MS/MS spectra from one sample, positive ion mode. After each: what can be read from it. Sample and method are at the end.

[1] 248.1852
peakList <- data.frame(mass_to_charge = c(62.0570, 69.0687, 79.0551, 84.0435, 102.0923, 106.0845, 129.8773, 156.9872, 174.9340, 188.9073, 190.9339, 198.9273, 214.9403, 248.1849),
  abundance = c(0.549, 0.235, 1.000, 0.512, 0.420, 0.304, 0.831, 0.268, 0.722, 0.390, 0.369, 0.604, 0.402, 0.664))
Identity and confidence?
Tentative composition C12H26NO4+. This scan alone may not settle the call. Some main peaks are unassigned, so the spectrum may be mixed. RT 475 s.

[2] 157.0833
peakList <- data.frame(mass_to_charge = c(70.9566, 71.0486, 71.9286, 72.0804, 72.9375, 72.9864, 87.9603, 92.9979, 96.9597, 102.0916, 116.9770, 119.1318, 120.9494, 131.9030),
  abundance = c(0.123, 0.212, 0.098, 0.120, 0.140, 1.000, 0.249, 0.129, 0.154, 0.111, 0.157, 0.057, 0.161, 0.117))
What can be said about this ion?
Likely inorganic or metal-containing ion. This scan alone may not settle the call. RT 478 s.

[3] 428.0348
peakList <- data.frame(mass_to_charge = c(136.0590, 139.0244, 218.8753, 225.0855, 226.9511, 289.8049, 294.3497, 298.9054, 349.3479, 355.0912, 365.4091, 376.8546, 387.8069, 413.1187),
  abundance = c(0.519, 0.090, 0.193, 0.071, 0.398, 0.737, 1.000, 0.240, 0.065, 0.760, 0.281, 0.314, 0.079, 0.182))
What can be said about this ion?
Tentative composition C10H16N5O10P2+. This scan alone may not settle the call. Some main peaks are unassigned, so the spectrum may be mixed. RT 479 s.

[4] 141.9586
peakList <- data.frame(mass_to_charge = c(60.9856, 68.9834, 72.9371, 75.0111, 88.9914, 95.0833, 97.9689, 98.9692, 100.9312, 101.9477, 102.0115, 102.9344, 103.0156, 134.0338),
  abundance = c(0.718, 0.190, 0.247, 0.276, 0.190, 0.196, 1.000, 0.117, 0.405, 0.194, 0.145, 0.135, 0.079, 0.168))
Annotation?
Likely inorganic or metal-containing ion. RT 480 s.

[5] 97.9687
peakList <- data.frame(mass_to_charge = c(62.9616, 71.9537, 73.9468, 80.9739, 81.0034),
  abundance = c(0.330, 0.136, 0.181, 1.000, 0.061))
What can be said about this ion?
Likely inorganic or metal-containing ion. This scan alone may not settle the call. RT 483 s.

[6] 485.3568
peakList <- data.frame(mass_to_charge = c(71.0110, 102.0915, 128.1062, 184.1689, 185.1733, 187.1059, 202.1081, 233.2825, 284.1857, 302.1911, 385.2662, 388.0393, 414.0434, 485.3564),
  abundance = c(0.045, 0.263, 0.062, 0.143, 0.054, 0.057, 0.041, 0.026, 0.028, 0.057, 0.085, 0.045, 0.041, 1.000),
  label = c(NA, "C5H12NO+", "C7H14NO+", "C11H22NO+", NA, NA, "C9H16NO4+", NA, "C15H26NO4+", NA, NA, NA, NA, "C26H49N2O6+ precursor"))
Identity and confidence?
Tentative composition C26H49N2O6+. RT 483 s.
Possible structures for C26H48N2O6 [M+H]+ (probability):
- 14% CC1(C)CC(OC(=O)CCC(=O)OC2CC(C)(C)N(CCO)C(C)(C)C2)CC(C)(C)N1CCO
- 8% CCON1C(C)(C)CC(OC(=O)CCC(=O)OC2CC(C)(C)N(OCC)C(C)(C)C2)CC1(C)C
- 7% CC(O)N1C(C)(C)CC(OC(=O)CCC(=O)OC2CC(C)(C)N(C(C)O)C(C)(C)C2)CC1(C)C
- 71% something else

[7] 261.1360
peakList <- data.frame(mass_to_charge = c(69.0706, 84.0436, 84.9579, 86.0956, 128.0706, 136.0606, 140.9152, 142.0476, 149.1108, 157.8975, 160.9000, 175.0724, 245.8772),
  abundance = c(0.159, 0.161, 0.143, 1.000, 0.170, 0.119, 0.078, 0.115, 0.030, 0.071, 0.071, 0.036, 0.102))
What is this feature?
Fragments with one fitting formula: 86.0956 C5H12N+, 84.0436 C4H6NO+, 69.0706 C5H9+. Formula: undetermined. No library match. RT 486 s.

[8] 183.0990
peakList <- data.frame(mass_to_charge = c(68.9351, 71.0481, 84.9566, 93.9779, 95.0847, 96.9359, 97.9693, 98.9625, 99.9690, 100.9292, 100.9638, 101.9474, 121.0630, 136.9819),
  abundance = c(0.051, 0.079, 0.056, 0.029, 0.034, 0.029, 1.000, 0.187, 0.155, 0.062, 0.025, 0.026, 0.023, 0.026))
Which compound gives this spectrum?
Likely inorganic or metal-containing ion. RT 489 s.

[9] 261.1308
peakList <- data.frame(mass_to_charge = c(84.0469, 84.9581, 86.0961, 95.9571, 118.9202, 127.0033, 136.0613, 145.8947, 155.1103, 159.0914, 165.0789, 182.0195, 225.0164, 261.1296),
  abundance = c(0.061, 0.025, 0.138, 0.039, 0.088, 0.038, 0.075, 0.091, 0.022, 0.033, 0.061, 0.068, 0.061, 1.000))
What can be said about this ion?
Fragments with one fitting formula: 86.0961 C5H12N+. Formula: undetermined. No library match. RT 491 s.

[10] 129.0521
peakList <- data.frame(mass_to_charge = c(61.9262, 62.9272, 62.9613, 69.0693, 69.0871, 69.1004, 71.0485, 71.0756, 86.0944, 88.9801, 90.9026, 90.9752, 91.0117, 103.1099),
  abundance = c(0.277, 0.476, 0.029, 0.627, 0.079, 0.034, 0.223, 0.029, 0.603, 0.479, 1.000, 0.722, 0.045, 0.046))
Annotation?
Likely inorganic or metal-containing ion. This scan alone may not settle the call. RT 492 s.

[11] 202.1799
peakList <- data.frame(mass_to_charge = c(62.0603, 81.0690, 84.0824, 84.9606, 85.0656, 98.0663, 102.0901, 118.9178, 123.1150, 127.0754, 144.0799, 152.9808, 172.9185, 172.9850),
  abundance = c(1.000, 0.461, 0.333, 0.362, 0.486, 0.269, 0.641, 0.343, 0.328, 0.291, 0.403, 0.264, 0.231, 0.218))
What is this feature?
[M+H]+ of C11H23NO2; best candidate, uncertain: 4-Hydroxy-1-(2-hydroxyethyl)-2,2,6,6-tetramethylpiperidine, CC1(C)CC(O)CC(C)(C)N1CCO. Some main peaks are unassigned, so the spectrum may be mixed. RT 492 s.

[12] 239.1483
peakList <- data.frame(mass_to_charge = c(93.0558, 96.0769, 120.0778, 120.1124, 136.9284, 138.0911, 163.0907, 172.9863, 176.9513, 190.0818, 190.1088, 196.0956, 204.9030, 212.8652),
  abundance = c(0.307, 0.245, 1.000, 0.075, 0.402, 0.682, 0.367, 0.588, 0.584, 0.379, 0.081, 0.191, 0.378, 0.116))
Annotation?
Tentative composition C10H23O6+. This scan alone may not settle the call. Some main peaks are unassigned, so the spectrum may be mixed. RT 492 s.

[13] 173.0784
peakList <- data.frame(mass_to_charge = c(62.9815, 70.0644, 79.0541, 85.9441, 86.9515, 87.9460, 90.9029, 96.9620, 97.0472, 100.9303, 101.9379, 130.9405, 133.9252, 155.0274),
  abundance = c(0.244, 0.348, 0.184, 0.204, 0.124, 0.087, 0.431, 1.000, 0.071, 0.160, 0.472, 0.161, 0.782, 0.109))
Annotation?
Likely inorganic or metal-containing ion. This scan alone may not settle the call. RT 494 s.

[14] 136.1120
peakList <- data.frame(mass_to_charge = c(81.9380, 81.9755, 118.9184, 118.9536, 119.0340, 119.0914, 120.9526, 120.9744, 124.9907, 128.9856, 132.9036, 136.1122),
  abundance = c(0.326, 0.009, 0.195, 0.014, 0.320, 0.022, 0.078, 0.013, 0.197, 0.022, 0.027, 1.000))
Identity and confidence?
Tentative composition C9H14N+. RT 495 s.

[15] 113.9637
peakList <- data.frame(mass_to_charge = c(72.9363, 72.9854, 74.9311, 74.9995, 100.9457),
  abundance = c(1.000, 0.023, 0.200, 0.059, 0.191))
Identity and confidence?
Likely inorganic or metal-containing ion. RT 495 s.

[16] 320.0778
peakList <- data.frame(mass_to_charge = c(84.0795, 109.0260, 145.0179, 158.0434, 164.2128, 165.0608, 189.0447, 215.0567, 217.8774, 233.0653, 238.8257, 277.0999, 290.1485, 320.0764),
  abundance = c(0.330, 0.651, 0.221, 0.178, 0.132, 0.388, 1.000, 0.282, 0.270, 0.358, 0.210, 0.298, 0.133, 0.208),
  label = c(NA, "C4H6NaO2+", NA, "C5H5N5Na+ loss of C6H10O3S", NA, "C9H11NS+•", NA, NA, NA, "C8H10N4NaO3+ loss of C3H5NS", NA, NA, NA, "C11H15N5NaO3S+ precursor"))
Identity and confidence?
[M+Na]+ of C11H15N5O3S; a weak lead is 5'-methylthioadenosine, CSCC1OC(n2cnc3c(N)ncnc32)C(O)C1O or something close to it. This ion alone may not settle the call. RT 497 s.

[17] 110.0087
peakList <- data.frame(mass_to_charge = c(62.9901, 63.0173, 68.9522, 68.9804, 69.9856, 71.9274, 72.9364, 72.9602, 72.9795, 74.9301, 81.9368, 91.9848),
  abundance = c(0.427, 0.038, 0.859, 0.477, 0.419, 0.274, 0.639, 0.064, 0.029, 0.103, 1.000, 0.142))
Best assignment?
Likely inorganic or metal-containing ion. RT 497 s.

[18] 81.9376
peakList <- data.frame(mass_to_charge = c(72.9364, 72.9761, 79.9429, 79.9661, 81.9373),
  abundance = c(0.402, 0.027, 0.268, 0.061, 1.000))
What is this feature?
Likely inorganic or metal-containing ion. RT 497 s.

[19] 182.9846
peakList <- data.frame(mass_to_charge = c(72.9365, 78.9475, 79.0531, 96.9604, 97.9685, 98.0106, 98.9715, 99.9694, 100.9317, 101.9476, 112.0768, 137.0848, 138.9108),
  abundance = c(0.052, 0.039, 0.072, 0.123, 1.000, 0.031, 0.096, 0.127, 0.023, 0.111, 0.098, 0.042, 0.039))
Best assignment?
Likely inorganic or metal-containing ion. RT 500 s.

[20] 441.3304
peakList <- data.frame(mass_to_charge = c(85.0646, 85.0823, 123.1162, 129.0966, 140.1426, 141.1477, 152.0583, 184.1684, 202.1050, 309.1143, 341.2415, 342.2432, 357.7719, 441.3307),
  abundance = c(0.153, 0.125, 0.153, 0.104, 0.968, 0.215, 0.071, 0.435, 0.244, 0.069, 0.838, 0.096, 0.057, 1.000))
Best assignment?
Fragments with one fitting formula: 140.1426 C9H18N+, 123.1162 C9H15+. Ranked ion formulas (unconfirmed): C24H45N2O5+ 0.13. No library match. RT 500 s.

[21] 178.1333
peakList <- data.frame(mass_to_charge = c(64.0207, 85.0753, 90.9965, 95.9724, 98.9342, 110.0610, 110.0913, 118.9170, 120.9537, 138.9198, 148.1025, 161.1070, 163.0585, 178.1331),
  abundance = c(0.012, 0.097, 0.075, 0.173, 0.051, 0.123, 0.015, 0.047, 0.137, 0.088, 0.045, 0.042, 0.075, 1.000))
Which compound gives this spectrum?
Losses from the precursor: NH3 to 161.1070. Fragments with one fitting formula: 161.1070 C10H13N2+, 85.0753 C4H9N2+. Formula: undetermined. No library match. RT 500 s.

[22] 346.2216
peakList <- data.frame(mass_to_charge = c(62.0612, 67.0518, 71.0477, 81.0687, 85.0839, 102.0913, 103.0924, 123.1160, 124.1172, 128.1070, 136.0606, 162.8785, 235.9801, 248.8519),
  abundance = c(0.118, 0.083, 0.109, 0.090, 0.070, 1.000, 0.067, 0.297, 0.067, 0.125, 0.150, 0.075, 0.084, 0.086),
  label = c(NA, NA, NA, NA, NA, "C5H12NO+", NA, "C9H15+", NA, "C7H14NO+", "C4H10NO4+", NA, NA, NA))
Which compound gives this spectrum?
Tentative composition C17H32NO6+. RT 500 s.

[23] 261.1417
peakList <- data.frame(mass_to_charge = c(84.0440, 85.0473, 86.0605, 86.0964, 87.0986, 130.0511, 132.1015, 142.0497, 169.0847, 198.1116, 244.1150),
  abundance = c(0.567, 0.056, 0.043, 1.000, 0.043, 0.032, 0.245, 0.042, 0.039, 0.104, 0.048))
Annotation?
Fragments with one fitting formula: 86.0964 C5H12N+. Formula: undetermined. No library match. RT 502 s.

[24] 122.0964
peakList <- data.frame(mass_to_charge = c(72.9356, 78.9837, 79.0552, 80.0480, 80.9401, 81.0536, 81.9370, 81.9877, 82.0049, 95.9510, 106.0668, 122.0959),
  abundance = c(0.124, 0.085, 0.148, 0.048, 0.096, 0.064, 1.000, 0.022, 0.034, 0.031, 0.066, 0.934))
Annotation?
Tentative composition C8H12N+. RT 502 s.

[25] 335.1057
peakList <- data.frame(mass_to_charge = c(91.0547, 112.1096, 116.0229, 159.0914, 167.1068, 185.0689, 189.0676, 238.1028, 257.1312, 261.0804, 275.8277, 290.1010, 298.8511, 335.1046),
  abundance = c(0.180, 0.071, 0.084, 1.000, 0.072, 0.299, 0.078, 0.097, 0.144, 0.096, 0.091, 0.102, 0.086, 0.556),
  label = c("C7H7+", NA, NA, "C10H11N2+ loss of C6H8O4S", "C10H15O2+ loss of C6H4N2O2S", "C8H11NO4+•", NA, NA, NA, NA, NA, NA, NA, "C16H19N2O4S+ precursor"))
Annotation?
Tentative composition C16H19N2O4S+. RT 505 s.
Possible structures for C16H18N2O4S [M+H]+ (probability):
- 20% benzylpenillic acid, CC1(C)SC2C(C(=O)O)N=C(Cc3ccccc3)N2C1C(=O)O
- 18% Penicillin G, CC1(C)SC2C(NC(=O)Cc3ccccc3)C(=O)N2C1C(=O)O
- 6% CC(C)(S)C(N=CC1=NC(Cc2ccccc2)OC1=O)C(=O)O
- 56% something else

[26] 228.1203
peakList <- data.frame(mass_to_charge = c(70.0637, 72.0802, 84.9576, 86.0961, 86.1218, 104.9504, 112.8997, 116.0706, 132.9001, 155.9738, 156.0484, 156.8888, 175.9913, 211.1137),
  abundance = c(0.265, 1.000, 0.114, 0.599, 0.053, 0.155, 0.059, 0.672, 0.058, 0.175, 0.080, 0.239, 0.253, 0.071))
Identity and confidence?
Fragments with one fitting formula: 116.0706 C5H10NO2+, 86.0961 C5H12N+, 72.0802 C4H10N+. Formula: undetermined. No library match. RT 505 s.

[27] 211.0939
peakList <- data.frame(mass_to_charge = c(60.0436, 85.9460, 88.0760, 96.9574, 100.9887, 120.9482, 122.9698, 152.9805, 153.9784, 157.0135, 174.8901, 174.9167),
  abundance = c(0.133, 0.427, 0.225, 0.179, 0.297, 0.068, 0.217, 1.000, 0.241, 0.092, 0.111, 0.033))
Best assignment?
Fragments with one fitting formula: 88.0760 C4H10NO+, 60.0436 C2H6NO+. Formula: undetermined. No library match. RT 505 s.

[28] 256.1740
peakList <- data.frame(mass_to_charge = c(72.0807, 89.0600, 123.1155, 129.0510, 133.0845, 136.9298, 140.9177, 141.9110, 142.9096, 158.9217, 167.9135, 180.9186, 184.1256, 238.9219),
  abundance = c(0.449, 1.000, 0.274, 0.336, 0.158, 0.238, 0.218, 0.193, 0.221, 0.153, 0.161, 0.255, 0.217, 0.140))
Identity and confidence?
Composition C10H26NO6+; not identified further. This scan alone may not settle the call. Some main peaks are unassigned, so the spectrum may be mixed. RT 506 s.

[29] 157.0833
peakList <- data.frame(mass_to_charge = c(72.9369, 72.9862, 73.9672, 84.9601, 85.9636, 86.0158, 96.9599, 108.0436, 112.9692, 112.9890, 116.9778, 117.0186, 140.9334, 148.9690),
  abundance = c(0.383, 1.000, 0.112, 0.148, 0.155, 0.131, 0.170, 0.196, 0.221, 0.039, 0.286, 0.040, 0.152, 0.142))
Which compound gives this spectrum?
Likely inorganic or metal-containing ion. RT 508 s.

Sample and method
Sample origin: Homo sapiens
Instrument: 6540 Q-TOF LC/MS
This injection: time: 16 h; treatment: IL-12/IL-18 plus anti-CD3/CD28; material: MAIT cells (CD161+ TCR Va7.2+), intracellular extract
Dataset: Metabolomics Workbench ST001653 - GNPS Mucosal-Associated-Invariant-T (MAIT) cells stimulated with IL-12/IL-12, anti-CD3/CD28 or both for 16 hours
